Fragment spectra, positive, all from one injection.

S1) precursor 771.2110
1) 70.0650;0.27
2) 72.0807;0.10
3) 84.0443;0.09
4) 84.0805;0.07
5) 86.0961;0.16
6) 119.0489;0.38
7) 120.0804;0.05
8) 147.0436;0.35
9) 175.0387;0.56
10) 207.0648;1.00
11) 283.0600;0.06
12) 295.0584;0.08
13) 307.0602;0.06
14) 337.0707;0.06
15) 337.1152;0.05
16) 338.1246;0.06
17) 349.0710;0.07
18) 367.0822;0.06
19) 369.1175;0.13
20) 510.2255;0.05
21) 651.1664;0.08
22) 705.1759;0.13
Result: Low-mass fragments fit 120.0804 C8H10N+, 86.0961 C5H12N+, 84.0805 C5H10N+, 84.0443 C4H6NO+, 72.0807 C4H10N+, 70.0650 C4H8N+. Often a marker: 86.0961 (leucine or isoleucine immonium), 70.0650 (proline immonium); isomers are possible. Retention 4.2 min.

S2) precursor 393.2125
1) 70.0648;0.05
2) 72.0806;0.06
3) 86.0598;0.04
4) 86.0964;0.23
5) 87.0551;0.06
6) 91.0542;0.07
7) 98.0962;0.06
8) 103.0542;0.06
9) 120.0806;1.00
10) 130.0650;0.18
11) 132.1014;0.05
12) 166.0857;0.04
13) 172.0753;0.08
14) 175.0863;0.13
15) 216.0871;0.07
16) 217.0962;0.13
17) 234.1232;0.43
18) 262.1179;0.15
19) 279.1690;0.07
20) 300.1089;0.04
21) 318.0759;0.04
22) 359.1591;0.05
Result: [M+H]+ of C19H28N4O5; a weak lead is Asn-Phe-Leu, CC(C)CC(NC(=O)C(Cc1ccccc1)NC(=O)C(N)CC(N)=O)C(=O)O or something close to it. Class: Polypeptides. Retention 4.3 min.
Peak assignments: 279.1690 C15H23N2O3+; 262.1179 C13H16N3O3+; 234.1232 C12H16N3O2+; 217.0962 C12H13N2O2+; 216.0871 C9H14NO5+; 175.0863 C10H11N2O+; 172.0753 C11H10NO+; 166.0857 C9H12NO2+; 132.1014 C6H14NO2+; 130.0650 C9H8N+; 120.0806 C8H10N+; 103.0542 C8H7+; 98.0962 C6H12N+; 91.0542 C7H7+; 87.0551 C3H7N2O+; 86.0964 C5H12N+; 86.0598 C4H8NO+; 72.0806 C4H10N+; 70.0648 C4H8N+
Ranked candidates for C19H28N4O5 [M+H]+: 0.32 Asn-Phe-Leu, CC(C)CC(NC(=O)C(Cc1ccccc1)NC(=O)C(N)CC(N)=O)C(=O)O; 0.09 Asn-Phe-Ile, CCC(C)C(NC(=O)C(Cc1ccccc1)NC(=O)C(N)CC(N)=O)C(=O)O; 0.59 none of these

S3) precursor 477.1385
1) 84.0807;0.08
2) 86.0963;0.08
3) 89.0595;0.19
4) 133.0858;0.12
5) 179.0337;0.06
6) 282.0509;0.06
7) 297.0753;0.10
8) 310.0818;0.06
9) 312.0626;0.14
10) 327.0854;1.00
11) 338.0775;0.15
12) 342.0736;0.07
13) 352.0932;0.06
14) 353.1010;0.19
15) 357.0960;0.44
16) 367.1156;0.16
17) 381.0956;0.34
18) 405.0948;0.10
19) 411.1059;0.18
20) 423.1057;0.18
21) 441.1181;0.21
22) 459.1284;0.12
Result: Likely COc1cc(-c2cc(=O)c3c(O)c(C4OC(CO)C(O)C(O)C4O)c(OC)cc3o2)ccc1O or a close isomer (C23H24O11, [M+H]+). Class: Flavonoids. Retention 4.3 min.
Peak assignments: 459.1284 C23H23O10+ (loss of H2O); 441.1181 C23H21O9+ (loss of 2 H2O); 423.1057 C23H19O8+ (loss of 3 H2O); 411.1059 C22H19O8+ (loss of CH6O3); 405.0948 C23H17O7+ (loss of H8O4); 381.0956 C21H17O7+ (loss of C2H8O4); 367.1156 C21H19O6+; 357.0960 C19H17O7+; 353.1010 C20H17O6+; 338.0775 C19H14O6+•; 327.0854 C18H15O6+; 312.0626 C17H12O6+•; 297.0753 C17H13O5+; 179.0337 C9H7O4+; 133.0858 C6H13O3+; 89.0595 C4H9O2+

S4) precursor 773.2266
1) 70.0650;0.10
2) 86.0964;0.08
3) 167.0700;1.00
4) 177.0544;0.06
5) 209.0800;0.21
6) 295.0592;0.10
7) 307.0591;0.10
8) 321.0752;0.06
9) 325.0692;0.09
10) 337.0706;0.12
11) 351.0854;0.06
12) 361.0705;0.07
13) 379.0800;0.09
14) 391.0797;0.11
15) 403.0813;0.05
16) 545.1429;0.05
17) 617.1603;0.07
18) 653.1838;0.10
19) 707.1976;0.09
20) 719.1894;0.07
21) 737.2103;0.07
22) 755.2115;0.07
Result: Low-mass fragments fit 86.0964 C5H12N+, 70.0650 C4H8N+. Retention 4.3 min.

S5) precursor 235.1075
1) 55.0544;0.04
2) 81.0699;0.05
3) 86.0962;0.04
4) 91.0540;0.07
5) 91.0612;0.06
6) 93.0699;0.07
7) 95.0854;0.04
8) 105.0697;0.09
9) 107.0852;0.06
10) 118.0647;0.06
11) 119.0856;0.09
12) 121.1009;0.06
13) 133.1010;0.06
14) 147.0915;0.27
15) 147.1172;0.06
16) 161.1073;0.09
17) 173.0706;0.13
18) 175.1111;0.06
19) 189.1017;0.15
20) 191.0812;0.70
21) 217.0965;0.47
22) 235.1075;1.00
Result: Tentatively 4-(2-hydroxyethyl)-6,7-dimethyl-1H-quinoxaline-2,3-dione, Cc1cc2[nH]c(=O)c(=O)n(CCO)c2cc1C (C12H14N2O3, [M+H]+). Retention 4.4 min.
Peak assignments: 235.1075 precursor; 217.0965 C12H13N2O2+ (loss of H2O); 191.0812 C10H11N2O2+ (loss of C2H4O); 189.1017 C11H13N2O+ (loss of CH2O2); 173.0706 C10H9N2O+ (loss of C2H6O2); 161.1073 C10H13N2+ (loss of C2H2O3); 147.1172 C11H15+ (loss of CN2O3); 147.0915 C9H11N2+ (loss of C3H4O3); 133.1010 C10H13+; 121.1009 C9H13+; 119.0856 C9H11+; 118.0647 C8H8N+; 107.0852 C8H11+; 105.0697 C8H9+; 95.0854 C7H11+; 93.0699 C7H9+; 91.0540 C7H7+; 81.0699 C6H9+; 55.0544 C4H7+
Ranked candidates for C12H14N2O3 [M+H]+: 0.55 4-(2-hydroxyethyl)-6,7-dimethyl-1H-quinoxaline-2,3-dione, Cc1cc2[nH]c(=O)c(=O)n(CCO)c2cc1C; 0.45 none of these

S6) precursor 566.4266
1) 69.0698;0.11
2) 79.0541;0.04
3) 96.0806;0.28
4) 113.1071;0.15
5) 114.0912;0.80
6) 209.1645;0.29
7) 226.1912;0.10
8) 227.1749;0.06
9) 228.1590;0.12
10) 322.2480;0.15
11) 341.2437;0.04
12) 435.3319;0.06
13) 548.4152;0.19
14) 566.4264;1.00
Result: Ion formula probably C30H56N5O5+. Class: Lactams. Retention 4.4 min.
Peak assignments: 566.4264 precursor; 548.4152 C30H54N5O4+ (loss of H2O); 435.3319 C24H43N4O3+; 341.2437 C18H33N2O4+; 322.2480 C18H32N3O2+; 228.1590 C12H22NO3+; 227.1749 C12H23N2O2+; 226.1912 C12H24N3O+; 209.1645 C12H21N2O+; 114.0912 C6H12NO+; 113.1071 C6H13N2+; 96.0806 C6H10N+; 79.0541 C6H7+; 69.0698 C5H9+
Ranked candidates for C30H55N5O5 [M+H]+: 0.48 O=C1CCCCCNC(=O)CCCCCNC(=O)CCCCCNC(=O)CCCCCNC(=O)CCCCCN1; 0.52 none of these

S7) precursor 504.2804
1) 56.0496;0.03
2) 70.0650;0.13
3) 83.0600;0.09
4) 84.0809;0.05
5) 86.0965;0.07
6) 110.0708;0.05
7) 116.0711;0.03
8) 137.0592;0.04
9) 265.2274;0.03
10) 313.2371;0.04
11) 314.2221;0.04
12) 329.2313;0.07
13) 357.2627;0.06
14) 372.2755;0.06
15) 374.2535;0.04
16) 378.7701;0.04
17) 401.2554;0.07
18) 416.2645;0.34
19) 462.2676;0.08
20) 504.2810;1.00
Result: Ion C25H38N5O6+, likely [M+H]+ of C25H37N5O6; structure open. This scan alone may not settle the call. Retention 4.4 min.
Peak assignments: 504.2810 precursor; 416.2645 C22H34N5O3+ (loss of C3H4O3); 372.2755 C21H34N5O+; 329.2313 C18H33O5+; 314.2221 C19H28N3O+; 265.2274 C16H29N2O+; 137.0592 C8H9O2+; 116.0711 C5H10NO2+; 110.0708 C5H8N3+; 86.0965 C5H12N+; 84.0809 C5H10N+; 83.0600 C4H7N2+; 70.0650 C4H8N+; 56.0496 C3H6N+
Ranked candidates for C25H37N5O6 [M+H]+: 0.15 CCC(C)C(NC(=O)CN)C(=O)NC(Cc1ccccc1)C(=O)N1CCCC1C(=O)NC(C)C(=O)O (in silico); 0.85 none of these

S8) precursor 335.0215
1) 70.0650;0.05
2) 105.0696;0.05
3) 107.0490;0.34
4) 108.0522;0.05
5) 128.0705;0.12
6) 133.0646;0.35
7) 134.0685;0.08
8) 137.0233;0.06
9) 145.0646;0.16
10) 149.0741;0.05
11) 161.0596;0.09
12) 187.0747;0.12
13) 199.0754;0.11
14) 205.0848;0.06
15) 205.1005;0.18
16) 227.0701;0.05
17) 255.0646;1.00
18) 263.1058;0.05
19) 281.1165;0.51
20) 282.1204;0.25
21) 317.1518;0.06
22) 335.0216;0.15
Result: Ion C15H11O7S+, likely [M+H]+ of C15H10O7S; structure open. Retention 4.4 min.

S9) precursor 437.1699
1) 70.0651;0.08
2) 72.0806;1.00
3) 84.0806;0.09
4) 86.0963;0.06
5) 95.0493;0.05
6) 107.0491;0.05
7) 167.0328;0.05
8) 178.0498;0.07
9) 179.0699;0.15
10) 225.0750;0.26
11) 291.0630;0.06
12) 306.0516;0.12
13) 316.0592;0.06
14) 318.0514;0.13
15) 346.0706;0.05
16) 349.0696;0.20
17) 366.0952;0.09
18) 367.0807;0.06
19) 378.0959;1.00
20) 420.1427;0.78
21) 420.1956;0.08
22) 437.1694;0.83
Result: Ion C24H25N2O6+, likely [M+H]+ of C24H24N2O6; structure open. Retention 4.4 min.
Peak assignments: 437.1694 precursor; 420.1427 C24H22NO6+ (loss of NH3); 378.0959 C21H16NO6+ (loss of C3H9N); 366.0952 C20H16NO6+ (loss of C4H9N); 349.0696 C20H13O6+ (loss of C4H12N2); 318.0514 C19H10O5+•; 306.0516 C18H10O5+•; 225.0750 C11H13O5+; 179.0699 C10H11O3+; 178.0498 C9H8NO3+; 167.0328 C8H7O4+; 107.0491 C7H7O+; 95.0493 C6H7O+; 86.0963 C5H12N+; 84.0806 C5H10N+; 72.0806 C4H10N+; 70.0651 C4H8N+

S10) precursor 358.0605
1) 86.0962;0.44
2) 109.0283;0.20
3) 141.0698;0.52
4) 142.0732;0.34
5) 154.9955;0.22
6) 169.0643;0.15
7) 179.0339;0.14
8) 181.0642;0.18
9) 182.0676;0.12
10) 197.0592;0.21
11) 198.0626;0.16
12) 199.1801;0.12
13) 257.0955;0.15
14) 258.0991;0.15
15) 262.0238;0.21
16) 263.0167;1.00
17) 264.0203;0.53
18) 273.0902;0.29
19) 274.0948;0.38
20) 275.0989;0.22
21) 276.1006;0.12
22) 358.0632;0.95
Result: Reads as metal adduct ion. Retention 4.4 min.

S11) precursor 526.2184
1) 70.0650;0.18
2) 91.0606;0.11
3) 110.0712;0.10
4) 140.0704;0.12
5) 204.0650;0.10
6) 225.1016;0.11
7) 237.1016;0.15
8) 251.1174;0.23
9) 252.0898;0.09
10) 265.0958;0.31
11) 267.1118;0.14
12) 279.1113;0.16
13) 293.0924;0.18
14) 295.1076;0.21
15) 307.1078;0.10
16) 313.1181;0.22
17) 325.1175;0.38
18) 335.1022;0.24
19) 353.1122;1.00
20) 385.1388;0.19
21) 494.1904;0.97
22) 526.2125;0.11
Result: Low-mass fragments fit 140.0704 C7H10NO2+, 110.0712 C5H8N3+, 70.0650 C4H8N+. Often a marker: 70.0650 (proline immonium); isomers are possible. Retention 4.5 min.

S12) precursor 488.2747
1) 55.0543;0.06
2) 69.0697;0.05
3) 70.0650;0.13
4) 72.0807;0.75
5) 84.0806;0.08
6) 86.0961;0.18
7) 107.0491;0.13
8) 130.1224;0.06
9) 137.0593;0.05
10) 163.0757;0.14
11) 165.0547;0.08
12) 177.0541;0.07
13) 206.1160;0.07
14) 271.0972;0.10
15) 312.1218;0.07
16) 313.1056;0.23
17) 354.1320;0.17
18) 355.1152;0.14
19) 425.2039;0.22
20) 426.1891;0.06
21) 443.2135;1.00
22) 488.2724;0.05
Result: Ion formula probably C26H38N3O6+. This ion alone may not settle the call. Retention 4.5 min.
Peak assignments: 488.2724 precursor; 313.1056 C18H17O5+; 312.1218 C18H18NO4+; 271.0972 C16H15O4+; 177.0541 C10H9O3+; 165.0547 C9H9O3+; 163.0757 C10H11O2+; 137.0593 C8H9O2+; 130.1224 C7H16NO+; 107.0491 C7H7O+; 86.0961 C5H12N+; 84.0806 C5H10N+; 72.0807 C4H10N+; 70.0650 C4H8N+; 69.0697 C5H9+; 55.0543 C4H7+

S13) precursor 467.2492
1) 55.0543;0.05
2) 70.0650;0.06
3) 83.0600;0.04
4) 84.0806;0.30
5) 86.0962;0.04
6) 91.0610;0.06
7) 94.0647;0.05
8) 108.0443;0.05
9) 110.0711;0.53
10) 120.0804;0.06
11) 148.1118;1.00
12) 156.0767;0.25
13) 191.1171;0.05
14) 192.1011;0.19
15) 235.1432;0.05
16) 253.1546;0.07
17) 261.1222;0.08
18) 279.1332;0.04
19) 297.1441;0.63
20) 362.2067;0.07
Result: Ion formula probably C22H35N4O7+. Class: Carboxylic acids and derivatives. Retention 4.5 min.
Peak assignments: 362.2067 C19H28N3O4+; 297.1441 C14H21N2O5+; 279.1332 C14H19N2O4+; 261.1222 C14H17N2O3+; 253.1546 C13H21N2O3+; 235.1432 C13H19N2O2+; 192.1011 C11H14NO2+; 191.1171 C11H15N2O+; 156.0767 C6H10N3O2+; 148.1118 C10H14N+; 120.0804 C8H10N+; 110.0711 C5H8N3+; 108.0443 C6H6NO+; 94.0647 C6H8N+; 86.0962 C5H12N+; 84.0806 C5H10N+; 83.0600 C4H7N2+; 70.0650 C4H8N+; 55.0543 C4H7+

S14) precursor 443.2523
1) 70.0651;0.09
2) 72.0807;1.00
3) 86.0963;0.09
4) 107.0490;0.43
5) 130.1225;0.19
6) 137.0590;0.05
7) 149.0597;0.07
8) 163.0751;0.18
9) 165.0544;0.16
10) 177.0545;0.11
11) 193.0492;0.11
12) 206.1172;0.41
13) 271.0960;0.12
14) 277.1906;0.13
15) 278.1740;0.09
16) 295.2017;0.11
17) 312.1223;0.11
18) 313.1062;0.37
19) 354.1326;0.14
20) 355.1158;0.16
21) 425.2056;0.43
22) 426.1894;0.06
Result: Low-mass fragments fit 130.1225 C7H16NO+, 107.0490 C7H7O+, 86.0963 C5H12N+, 72.0807 C4H10N+, 70.0651 C4H8N+. Retention 4.5 min.

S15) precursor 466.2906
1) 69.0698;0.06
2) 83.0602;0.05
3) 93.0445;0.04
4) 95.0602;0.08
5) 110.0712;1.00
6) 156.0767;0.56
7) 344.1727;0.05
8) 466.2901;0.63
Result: Ion formula probably C24H40N3O6+. Class: Carboxylic acids and derivatives. Retention 4.5 min.
Peak assignments: 466.2901 precursor; 156.0767 C6H10N3O2+; 110.0712 C5H8N3+; 95.0602 C5H7N2+; 93.0445 C5H5N2+; 83.0602 C4H7N2+; 69.0698 C5H9+

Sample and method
Species: Mus musculus
MS platform: Q Exactive
Study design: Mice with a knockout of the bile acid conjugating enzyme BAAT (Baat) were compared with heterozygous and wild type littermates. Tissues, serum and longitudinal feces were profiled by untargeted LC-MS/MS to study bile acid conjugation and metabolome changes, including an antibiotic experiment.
Material: feces
Extract: 70% methanol
Title: BAAT knockout mouse metabolome
MassIVE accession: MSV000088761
